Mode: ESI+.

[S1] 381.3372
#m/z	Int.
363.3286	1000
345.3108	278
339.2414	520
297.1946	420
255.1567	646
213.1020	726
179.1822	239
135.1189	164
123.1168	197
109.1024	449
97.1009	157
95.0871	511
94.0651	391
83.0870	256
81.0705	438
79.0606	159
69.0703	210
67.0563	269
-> Best ion formula, uncertain: C24H45O3+. This spectrum alone may not be enough to confirm it. RT 549 s.

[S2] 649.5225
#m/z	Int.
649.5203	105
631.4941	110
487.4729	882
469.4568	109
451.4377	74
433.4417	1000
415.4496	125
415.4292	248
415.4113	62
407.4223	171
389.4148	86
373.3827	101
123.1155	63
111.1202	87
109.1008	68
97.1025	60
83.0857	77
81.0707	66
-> The ion is C36H73O9+. A better scan would help confirm this. RT 549 s.

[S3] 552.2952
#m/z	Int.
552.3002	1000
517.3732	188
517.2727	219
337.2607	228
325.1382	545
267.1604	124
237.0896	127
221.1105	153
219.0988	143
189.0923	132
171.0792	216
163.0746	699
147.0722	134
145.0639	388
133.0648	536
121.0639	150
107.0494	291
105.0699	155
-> Best ion formula, uncertain: C32H42NO7+. RT 549 s.
Annotated peaks: 105.0699: C8H9+ | 107.0494: C7H7O+ | 121.0639: C8H9O+ | 133.0648: C9H9O+ | 145.0639: C10H9O+ | 163.0746: C10H11O2+ | 171.0792: C12H11O+ | 189.0923: C12H13O2+ | 237.0896: C16H13O2+ | 267.1604: C15H23O4+ | 552.3002: precursor

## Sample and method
Source given for the study: unidentified soil organisms
MS platform: TripleTOF 5600
Study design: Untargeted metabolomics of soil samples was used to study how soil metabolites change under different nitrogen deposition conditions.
Method: positive mode, TripleTOF 5600
Material: soil
Title: Nitrogen deposition soil samples
Accession: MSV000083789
